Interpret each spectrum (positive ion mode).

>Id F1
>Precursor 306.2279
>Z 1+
#1 55.0547(0.12) "C4H7+"
#2 70.0654(0.74)
#3 72.0812(0.34)
#4 84.0811(0.40)
#5 86.0967(0.38)
#6 91.8889(0.19)
#7 96.0446(0.46)
#8 97.0649(0.15) "C6H9O+"
#9 99.0438(0.11) "C5H7O2+"
#10 101.0600(0.30) "C5H9O2+"
#11 110.0605(0.17)
#12 114.0552(0.70)
#13 115.0870(0.32)
#14 116.0708(1.00)
#15 120.0658(0.14)
#16 120.0812(0.51)
#17 130.0657(0.19)
#18 130.0869(0.15)
#19 132.0814(0.18)
#20 136.9519(0.12)
#21 138.0535(0.13)
#22 143.0818(0.21)
#23 143.1073(0.18) "C8H15O2+"
#24 144.0816(0.14)
#25 149.0963(0.26) "C10H13O+"
#26 153.1419(0.13)
#27 159.0924(0.21)
#28 166.0867(0.43) "C9H12NO2+"
#29 202.1082(0.13)
#30 202.9425(0.13)
#31 203.1711(0.11)
#32 207.1387(0.25) "C13H19O2+ (loss of C2H13NO3)"
#33 211.1069(0.13)
#34 225.1489(0.35) "C13H21O3+ (loss of C2H11NO2)"
#35 289.1182(0.16)
#36 290.1022(0.21)
-> Tentative composition C15H32NO5+. A better scan would help confirm this. Retention time: 103 s.

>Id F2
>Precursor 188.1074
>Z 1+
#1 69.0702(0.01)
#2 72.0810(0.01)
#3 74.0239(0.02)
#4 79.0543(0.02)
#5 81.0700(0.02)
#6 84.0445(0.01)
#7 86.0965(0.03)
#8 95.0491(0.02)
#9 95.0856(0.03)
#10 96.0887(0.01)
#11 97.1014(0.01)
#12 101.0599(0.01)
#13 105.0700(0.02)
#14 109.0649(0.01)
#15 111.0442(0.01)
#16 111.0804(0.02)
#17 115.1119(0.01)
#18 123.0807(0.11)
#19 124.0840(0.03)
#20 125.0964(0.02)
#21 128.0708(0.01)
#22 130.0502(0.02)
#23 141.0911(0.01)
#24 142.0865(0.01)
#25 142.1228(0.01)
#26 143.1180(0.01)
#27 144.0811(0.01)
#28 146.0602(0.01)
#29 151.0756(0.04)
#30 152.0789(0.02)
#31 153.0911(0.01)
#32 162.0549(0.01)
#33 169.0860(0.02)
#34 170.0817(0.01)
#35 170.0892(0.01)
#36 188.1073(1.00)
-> Tentative composition C12H14NO+. A better scan would help confirm this. Retention time: 103 s.

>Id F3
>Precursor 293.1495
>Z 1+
#1 55.0547(0.05) "C4H7+"
#2 60.0448(0.04)
#3 70.0654(0.38) "C4H8N+"
#4 72.0810(0.05) "C4H10N+"
#5 81.0336(0.14) "C5H5O+"
#6 83.0493(0.12) "C5H7O+"
#7 84.0445(0.21) "C4H6NO+"
#8 84.0809(0.09) "C5H10N+"
#9 86.0965(0.06) "C5H12N+"
#10 91.8895(0.03)
#11 96.0444(0.33) "C5H6NO+"
#12 99.0440(0.03)
#13 101.0598(0.05) "C5H9O2+"
#14 114.0551(0.63) "C5H8NO2+"
#15 116.0708(0.33) "C5H10NO2+"
#16 120.0810(0.97) "C8H10N+"
#17 129.1024(0.03)
#18 130.0501(0.06) "C5H8NO3+"
#19 131.0495(0.05) "C9H7O+"
#20 132.0811(0.04)
#21 136.0761(0.07) "C8H10NO+"
#22 141.0661(0.04)
#23 142.0501(0.03)
#24 152.1073(0.11) "C9H14NO+"
#25 166.0864(0.49) "C9H12NO2+"
#26 176.0710(0.03)
#27 186.0914(0.06) "C12H12NO+"
#28 188.0710(0.16) "C11H10NO2+"
#29 189.0742(0.05)
#30 205.0973(0.04)
#31 232.0968(0.05) "C13H14NO3+ (loss of C2H7NO)"
#32 260.1029(0.60)
#33 278.1137(1.00)
#34 293.1494(0.98) "C15H21N2O4+ precursor"
-> Tentative composition C15H21N2O4+. A better scan would help confirm this. Retention time: 103 s.

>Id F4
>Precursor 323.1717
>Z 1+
#1 84.0810(0.04) "C5H10N+"
#2 86.0964(0.04) "C5H12N+"
#3 207.1131(0.20) "C11H15N2O2+"
#4 210.1243(0.03)
#5 260.1031(0.38) "C13H14N3O3+ (loss of C2H9NO)"
#6 261.1065(0.06)
#7 278.1136(1.00) "C13H16N3O4+ (loss of C2H7N)"
#8 279.1176(0.13)
#9 279.1704(0.05)
-> Likely formula C15H22N4O4 ([M+H]+, ion C15H23N4O4+). A better scan would help confirm this. Retention time: 104 s.

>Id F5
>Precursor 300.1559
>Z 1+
#1 69.0701(0.05) "C5H9+"
#2 70.0654(0.16) "C4H8N+"
#3 72.0810(0.04)
#4 76.0395(0.10) "C2H6NO2+"
#5 84.0445(0.21) "C4H6NO+"
#6 84.0809(0.07) "C5H10N+"
#7 86.0965(0.89) "C5H12N+"
#8 87.0998(0.06)
#9 114.0664(0.44) "C4H8N3O+"
#10 116.0708(0.97) "C5H10NO2+"
#11 117.0741(0.05)
#12 129.0661(0.28) "C5H9N2O2+"
#13 141.1026(0.03)
#14 142.0864(0.04)
#15 152.0456(0.30) "C6H6N3O2+"
#16 157.1337(0.36) "C8H17N2O+"
#17 158.1175(0.04) "C8H16NO2+"
#18 169.1338(0.03)
#19 185.1288(0.08) "C9H17N2O2+"
#20 197.1289(1.00) "C10H17N2O2+"
#21 198.1325(0.14)
#22 225.1233(0.13) "C11H17N2O3+ (loss of C2H5NO2)"
#23 255.1454(0.04)
#24 283.1401(0.12)
-> Likely formula C13H21N3O5 ([M+H]+, ion C13H22N3O5+). Retention time: 105 s.

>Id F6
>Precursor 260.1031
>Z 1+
#1 70.0655(0.43) "C4H8N+"
#2 72.0811(0.10)
#3 74.0603(0.14) "C3H8NO+"
#4 84.0809(0.33) "C5H10N+"
#5 86.0603(0.14) "C4H8NO+"
#6 86.0966(0.61)
#7 95.0492(0.10) "C6H7O+"
#8 99.0441(0.16) "C5H7O2+"
#9 100.0758(0.17) "C5H10NO+"
#10 101.0598(0.17) "C5H9O2+"
#11 107.0494(0.10) "C7H7O+"
#12 113.0713(0.10) "C5H9N2O+"
#13 113.0824(0.45)
#14 116.0709(0.23) "C5H10NO2+"
#15 120.0446(0.37) "C7H6NO+"
#16 120.0810(0.25) "C8H10N+"
#17 129.1025(0.14)
#18 136.0762(0.25) "C8H10NO+"
#19 141.0662(1.00) "C6H9N2O2+"
#20 142.1231(0.17)
#21 144.1021(0.30)
#22 149.1078(0.11)
#23 153.0551(0.10) "C8H9O3+"
#24 156.1022(0.50)
#25 166.0866(0.16) "C9H12NO2+ (loss of C4H2N2O)"
#26 184.0973(0.13)
#27 185.1287(0.12)
#28 202.1079(0.49)
#29 216.1233(0.11)
#30 220.1181(0.39)
#31 232.1081(0.41) "C12H14N3O2+ (loss of CO)"
#32 241.1552(0.12)
#33 242.1379(0.09)
#34 243.0860(0.12)
#35 244.1186(0.11)
#36 260.1042(0.49) "C13H14N3O3+ precursor"
-> Tentative composition C13H14N3O3+. Retention time: 105 s.

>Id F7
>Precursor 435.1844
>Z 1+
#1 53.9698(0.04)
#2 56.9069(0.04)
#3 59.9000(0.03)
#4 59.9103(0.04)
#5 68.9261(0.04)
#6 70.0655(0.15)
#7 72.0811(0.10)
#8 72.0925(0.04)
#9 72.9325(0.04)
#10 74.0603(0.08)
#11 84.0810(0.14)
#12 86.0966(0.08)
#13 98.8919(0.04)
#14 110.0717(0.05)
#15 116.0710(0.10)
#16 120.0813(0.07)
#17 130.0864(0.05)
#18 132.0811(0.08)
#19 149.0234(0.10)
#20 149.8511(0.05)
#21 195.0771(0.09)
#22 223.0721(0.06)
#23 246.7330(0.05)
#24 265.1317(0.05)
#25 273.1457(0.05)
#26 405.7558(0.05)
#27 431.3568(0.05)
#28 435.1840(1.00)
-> Low-mass fragments fit 132.0811 C9H10N+, 130.0864 C6H12NO2+, 120.0813 C8H10N+, 116.0710 C5H10NO2+, 110.0717 C5H8N3+, 86.0966 C5H12N+, 84.0810 C5H10N+, 74.0603 C3H8NO+, 72.0811 C4H10N+, 70.0655 C4H8N+. Commonly read as 120.0813 (phenylalanine immonium), 110.0717 (histidine immonium), 86.0966 (leucine or isoleucine immonium), though other structures fit. Retention time: 107 s.

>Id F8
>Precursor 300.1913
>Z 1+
#1 70.0654(0.16) "C4H8N+"
#2 72.0811(0.05) "C4H10N+"
#3 76.0396(0.06) "C2H6NO2+"
#4 84.0445(0.12) "C4H6NO+"
#5 84.0809(0.05) "C5H10N+"
#6 86.0965(0.57) "C5H12N+"
#7 87.0999(0.04)
#8 89.0598(0.03)
#9 114.0664(0.22) "C4H8N3O+"
#10 116.0708(1.00) "C5H10NO2+"
#11 117.0741(0.05)
#12 129.0661(0.20) "C5H9N2O2+"
#13 142.0866(0.03)
#14 152.0457(0.14) "C6H6N3O2+"
#15 157.1337(0.33) "C8H17N2O+"
#16 158.1176(0.07) "C8H16NO2+"
#17 185.1290(0.10) "C9H17N2O2+"
#18 197.1290(0.63) "C10H17N2O2+"
#19 198.1324(0.08)
#20 225.1234(0.10) "C11H17N2O3+ (loss of C3H9NO)"
#21 283.1407(0.07)
-> Likely formula C14H25N3O4 ([M+H]+, ion C14H26N3O4+). A better scan would help confirm this. Retention time: 108 s.
Ranked candidates for C14H25N3O4 [M+H]+: Ala-Ile-Pro, CCC(C)C(NC(=O)C(C)N)C(=O)N1CCCC1C(=O)O, p=28% | Ala-Leu-Pro, CC(C)CC(NC(=O)C(C)N)C(=O)N1CCCC1C(=O)O, p=7% | Leu-Ala-Pro, CC(C)CC(N)C(=O)NC(C)C(=O)N1CCCC1C(=O)O, p=3% | something else, p=62%

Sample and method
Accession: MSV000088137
